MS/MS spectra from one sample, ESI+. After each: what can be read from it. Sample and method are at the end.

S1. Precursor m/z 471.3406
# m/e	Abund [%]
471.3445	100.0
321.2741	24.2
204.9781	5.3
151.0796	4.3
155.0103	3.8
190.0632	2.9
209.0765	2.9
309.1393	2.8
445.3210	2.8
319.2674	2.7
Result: Best ion formula, uncertain: C28H48NaO4+. This scan alone may not settle the call. tR 478 s.

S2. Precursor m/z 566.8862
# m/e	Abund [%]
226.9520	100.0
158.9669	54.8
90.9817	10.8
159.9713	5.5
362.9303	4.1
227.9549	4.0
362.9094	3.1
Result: Likely inorganic or metal-containing ion. (p = 0.80). tR 796 s.

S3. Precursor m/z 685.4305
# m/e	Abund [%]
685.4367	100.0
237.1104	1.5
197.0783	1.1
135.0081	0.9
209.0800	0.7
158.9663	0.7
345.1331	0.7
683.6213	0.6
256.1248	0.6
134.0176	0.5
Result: Best ion formula, uncertain: C42H63NaO4P+. This ion alone may not settle the call. tR 715 s.

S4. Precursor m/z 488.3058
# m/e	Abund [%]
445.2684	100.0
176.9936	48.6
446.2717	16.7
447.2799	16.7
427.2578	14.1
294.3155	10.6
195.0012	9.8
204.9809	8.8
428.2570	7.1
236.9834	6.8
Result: A weak lead: LPE O-18:1, C23H48NO6P, [M+Na]+. This scan alone may not settle the call. (p = 0.59). tR 439 s.
Peak assignments: 294.3155: C20H40N+ (C3H8NaO6P lost); 427.2578: C21H41NaO5P+ (C2H7NO lost); 445.2684: C21H43NaO6P+ (C2H5N lost)

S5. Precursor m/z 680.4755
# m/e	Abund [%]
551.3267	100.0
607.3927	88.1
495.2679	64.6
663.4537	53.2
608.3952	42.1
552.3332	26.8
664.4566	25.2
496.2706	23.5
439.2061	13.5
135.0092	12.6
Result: Best ion formula, uncertain: C42H67NO4P+. tR 719 s.

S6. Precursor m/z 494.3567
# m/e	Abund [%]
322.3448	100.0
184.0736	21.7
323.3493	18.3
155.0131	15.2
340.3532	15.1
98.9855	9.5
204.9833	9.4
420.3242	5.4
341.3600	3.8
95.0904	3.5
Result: Composition C25H53NO6P+; not identified further. This scan alone may not settle the call. tR 483 s.

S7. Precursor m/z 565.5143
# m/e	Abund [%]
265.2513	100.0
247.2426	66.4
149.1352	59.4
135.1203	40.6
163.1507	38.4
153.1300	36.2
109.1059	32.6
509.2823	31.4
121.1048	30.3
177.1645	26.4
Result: Composition C36H69O4+; not identified further. This scan alone may not settle the call. Some main peaks are unassigned, so the spectrum may be mixed. tR 530 s.

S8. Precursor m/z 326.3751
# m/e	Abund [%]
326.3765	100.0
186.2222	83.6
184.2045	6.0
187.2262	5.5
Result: Formula candidates: C22H48N+ 0.58. tR 485 s.

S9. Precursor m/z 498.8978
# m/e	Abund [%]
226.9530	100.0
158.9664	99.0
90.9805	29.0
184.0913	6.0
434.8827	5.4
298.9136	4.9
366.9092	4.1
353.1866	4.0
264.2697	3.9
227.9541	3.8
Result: Likely salt cluster ion: C7H3O10F6Na6+. (p = 0.96). tR 796 s.

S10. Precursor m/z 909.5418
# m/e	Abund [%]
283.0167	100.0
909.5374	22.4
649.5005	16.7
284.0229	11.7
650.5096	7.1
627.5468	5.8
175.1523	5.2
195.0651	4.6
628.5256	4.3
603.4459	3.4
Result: Likely formula C47H83O13P ([M+Na]+, ion C47H83NaO13P+). Class: Glycerophospholipids. (p = 0.85). tR 791 s.
Peak assignments: 195.0651: C10H11O4+; 649.5005: C37H70NaO7+; 909.5374: C47H83NaO13P+ (precursor)

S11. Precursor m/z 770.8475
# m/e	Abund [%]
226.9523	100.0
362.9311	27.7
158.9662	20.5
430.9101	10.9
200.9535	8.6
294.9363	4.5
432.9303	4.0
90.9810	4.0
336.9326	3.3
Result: Likely salt cluster ion: C11H7O18F6Na10+. This scan alone may not settle the call. (p = 0.88). tR 798 s.

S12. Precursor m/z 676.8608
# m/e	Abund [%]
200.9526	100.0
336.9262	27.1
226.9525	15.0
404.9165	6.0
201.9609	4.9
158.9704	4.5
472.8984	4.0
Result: Likely inorganic or metal-containing ion. (p = 0.80). tR 795 s.

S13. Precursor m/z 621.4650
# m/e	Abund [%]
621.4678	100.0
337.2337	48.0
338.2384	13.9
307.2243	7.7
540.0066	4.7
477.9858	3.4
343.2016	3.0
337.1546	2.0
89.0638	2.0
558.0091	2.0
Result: Best ion formula, uncertain: C35H66NaO7+. This scan alone may not settle the call. tR 507 s.

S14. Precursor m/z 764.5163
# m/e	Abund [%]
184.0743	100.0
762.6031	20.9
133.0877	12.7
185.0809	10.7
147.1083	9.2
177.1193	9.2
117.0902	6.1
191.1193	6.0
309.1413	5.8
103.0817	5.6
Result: Best ion formula, uncertain: C43H75NO8P+. (p = 0.83). tR 583 s.
Peak assignments: 117.0902: C6H13O2+; 184.0743: C5H15NO4P+; 185.0809: C9H13O4+

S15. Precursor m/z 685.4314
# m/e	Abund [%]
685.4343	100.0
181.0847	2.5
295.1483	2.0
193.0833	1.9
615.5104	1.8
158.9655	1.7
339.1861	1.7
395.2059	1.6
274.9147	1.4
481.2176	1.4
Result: Composition C42H63NaO4P+; not identified further. This ion alone may not settle the call. tR 714 s.

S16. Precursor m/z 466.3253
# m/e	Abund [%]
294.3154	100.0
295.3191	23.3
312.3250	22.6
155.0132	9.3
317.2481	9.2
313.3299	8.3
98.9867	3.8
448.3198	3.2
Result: Composition C23H49NO6P+; not identified further. Class: Glycerophospholipids. This scan alone may not settle the call. (p = 0.95). tR 439 s.
Peak assignments: 294.3154: C20H40N+ (C3H9O6P lost); 317.2481: C21H33O2+ (C2H16NO4P lost)

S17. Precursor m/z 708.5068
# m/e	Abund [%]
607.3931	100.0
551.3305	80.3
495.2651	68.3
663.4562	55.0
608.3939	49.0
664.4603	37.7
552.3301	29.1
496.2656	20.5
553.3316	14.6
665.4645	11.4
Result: Losses from the precursor: C2H7N to 663.4562. Formula candidates: C44H71NO4P+ 0.08. tR 718 s.

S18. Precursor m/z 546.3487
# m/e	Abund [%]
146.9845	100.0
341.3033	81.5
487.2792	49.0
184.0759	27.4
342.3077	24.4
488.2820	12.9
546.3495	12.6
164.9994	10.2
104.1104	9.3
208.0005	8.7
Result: Probably LPC 18:0, C26H54NO7P, as [M+Na]+. This scan alone may not settle the call. (p = 0.73). tR 425 s.
Peak assignments: 146.9845: C4H4O4P+; 184.0759: C12H10NO+; 487.2792: C23H45NaO7P+ (C3H9N lost); 546.3495: C26H54NNaO7P+ (precursor)

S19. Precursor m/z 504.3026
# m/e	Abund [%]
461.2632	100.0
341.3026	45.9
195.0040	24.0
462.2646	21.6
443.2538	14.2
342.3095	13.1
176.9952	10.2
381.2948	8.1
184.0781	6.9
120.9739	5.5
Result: A weak lead: LPE 18:0, C23H48NO7P, [M+Na]+. This scan alone may not settle the call. (p = 0.64). tR 427 s.
Peak assignments: 195.0040: C3H9NaO6P+; 443.2538: C21H41NaO6P+ (C2H7NO lost); 461.2632: C21H43NaO7P+ (C2H5N lost)

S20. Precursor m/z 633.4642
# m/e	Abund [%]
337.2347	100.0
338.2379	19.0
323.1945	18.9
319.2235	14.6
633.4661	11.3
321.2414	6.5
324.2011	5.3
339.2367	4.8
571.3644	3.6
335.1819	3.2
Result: Best ion formula, uncertain: C36H66NaO7+. (p = 0.71). tR 480 s.
Peak assignments: 319.2235: C18H32NaO3+; 321.2414: C18H34NaO3+; 337.2347: C18H34NaO4+; 633.4661: C36H66NaO7+ (precursor)
Chance of each structure for C36H66O7 [M+Na]+: CCCCCC=CCC(O)C(O)CCCCCCCC(=O)OC(CCCCCCCC(=O)O)C(O)CC=CCCCCC (in silico): 0.06; CCCCCC=CCC(O)C(O)CCCCCCCC(=O)OC(CC=CCCCCC)C(O)CCCCCCCC(=O)O (in silico): 0.03; CCCCCCC(O)CC=CCCCCCCC(O)C(=O)OC(CCCCCCC=CCC(O)CCCCCC)C(=O)O (in silico): 0.03; none of these: 0.88

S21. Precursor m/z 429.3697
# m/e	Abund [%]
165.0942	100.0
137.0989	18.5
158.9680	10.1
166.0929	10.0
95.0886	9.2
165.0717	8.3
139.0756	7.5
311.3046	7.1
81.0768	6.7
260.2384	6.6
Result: Best ion formula, uncertain: C29H49O2+. This scan alone may not settle the call. Some main peaks are unassigned, so the spectrum may be mixed. tR 555 s.

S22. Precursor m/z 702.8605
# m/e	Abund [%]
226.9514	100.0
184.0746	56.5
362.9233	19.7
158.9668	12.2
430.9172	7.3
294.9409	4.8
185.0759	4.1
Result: Likely salt cluster ion: C10H6O16F6Na9+. This scan alone may not settle the call. (p = 0.89). tR 796 s.

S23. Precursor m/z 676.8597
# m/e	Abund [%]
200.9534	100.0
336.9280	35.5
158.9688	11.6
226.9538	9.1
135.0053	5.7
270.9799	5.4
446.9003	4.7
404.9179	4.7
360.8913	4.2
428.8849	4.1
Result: Likely inorganic or metal-containing ion. (p = 0.80). tR 799 s.

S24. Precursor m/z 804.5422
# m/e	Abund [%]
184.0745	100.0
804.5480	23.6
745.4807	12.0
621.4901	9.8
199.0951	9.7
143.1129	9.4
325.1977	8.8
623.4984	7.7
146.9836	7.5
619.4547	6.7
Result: Best ion formula, uncertain: C44H80NNaO8P+. Class: Glycerophospholipids. This scan alone may not settle the call. (p = 0.85). tR 598 s.
Peak assignments: 146.9836: C4H4O4P+; 199.0951: C8H16NaO4+; 325.1977: C16H30NaO5+; 621.4901: C41H65O4+ (C3H15NNaO4P lost); 745.4807: C41H71NaO8P+ (C3H9N lost); 804.5480: C44H80NNaO8P+ (precursor)

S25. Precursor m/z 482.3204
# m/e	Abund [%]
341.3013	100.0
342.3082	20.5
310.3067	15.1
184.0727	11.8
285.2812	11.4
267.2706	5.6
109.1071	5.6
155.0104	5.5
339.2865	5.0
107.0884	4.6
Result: Best ion formula, uncertain: C23H49NO7P+. This ion alone may not settle the call. tR 423 s.

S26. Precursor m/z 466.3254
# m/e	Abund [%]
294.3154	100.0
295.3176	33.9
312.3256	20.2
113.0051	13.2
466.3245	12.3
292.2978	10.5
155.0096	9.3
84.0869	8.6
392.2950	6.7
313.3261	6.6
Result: Composition C23H49NO6P+; not identified further. Class: Glycerophospholipids. This scan alone may not settle the call. (p = 0.95). tR 448 s.
Peak assignments: 294.3154: C20H40N+ (C3H9O6P lost); 312.3256: C20H42NO+ (C3H7O5P lost); 466.3245: C23H49NO6P+ (precursor)

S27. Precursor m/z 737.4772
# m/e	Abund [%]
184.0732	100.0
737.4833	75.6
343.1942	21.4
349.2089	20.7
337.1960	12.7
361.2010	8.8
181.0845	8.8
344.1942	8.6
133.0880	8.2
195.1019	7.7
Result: Best ion formula, uncertain: C38H71N2NaO8P+. This ion alone may not settle the call. (p = 0.66). tR 498 s.
Peak assignments: 181.0845: C8H14NaO3+

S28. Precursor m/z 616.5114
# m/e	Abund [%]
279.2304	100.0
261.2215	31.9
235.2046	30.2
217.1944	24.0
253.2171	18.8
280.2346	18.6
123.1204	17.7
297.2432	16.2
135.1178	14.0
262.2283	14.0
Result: Best ion formula, uncertain: C35H70NO7+. This scan alone may not settle the call. tR 508 s.

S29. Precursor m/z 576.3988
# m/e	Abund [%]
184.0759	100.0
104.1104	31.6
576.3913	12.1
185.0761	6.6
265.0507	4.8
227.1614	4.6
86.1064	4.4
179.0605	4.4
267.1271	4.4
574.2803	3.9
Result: Probably LPC 22:2 or its isomer PC O-22:2, C30H58NO7P, as [M+H]+. (p = 0.80). tR 451 s.
Peak assignments: 184.0759: C12H10NO+

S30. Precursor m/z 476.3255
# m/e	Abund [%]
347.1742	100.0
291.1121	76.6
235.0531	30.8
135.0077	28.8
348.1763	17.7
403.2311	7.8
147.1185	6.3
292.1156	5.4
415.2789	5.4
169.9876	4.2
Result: Composition C28H47NO3P+; not identified further. This scan alone may not settle the call. tR 581 s.

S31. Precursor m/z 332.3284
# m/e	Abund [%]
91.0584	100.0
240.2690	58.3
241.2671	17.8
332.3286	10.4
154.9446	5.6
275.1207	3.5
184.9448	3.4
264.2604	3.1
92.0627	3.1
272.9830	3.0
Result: Composition C23H42N+; not identified further. This scan alone may not settle the call. Some main peaks are unassigned, so the spectrum may be mixed. tR 460 s.

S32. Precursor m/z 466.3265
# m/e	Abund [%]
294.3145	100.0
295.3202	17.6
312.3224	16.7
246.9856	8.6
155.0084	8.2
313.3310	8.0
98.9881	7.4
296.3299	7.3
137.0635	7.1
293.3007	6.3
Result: Composition C23H49NO6P+; not identified further. This scan alone may not settle the call. tR 450 s.

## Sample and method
Organism: Mus musculus
MS platform: maXis 4G
Preparation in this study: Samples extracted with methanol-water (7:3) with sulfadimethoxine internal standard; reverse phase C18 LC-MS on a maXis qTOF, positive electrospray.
This injection: material: caecum; treatment: PLT bile acid gavage; extract: methanol-water (7:3)
Title: Bile acids gavage experiment
Keywords: bile acids, mice
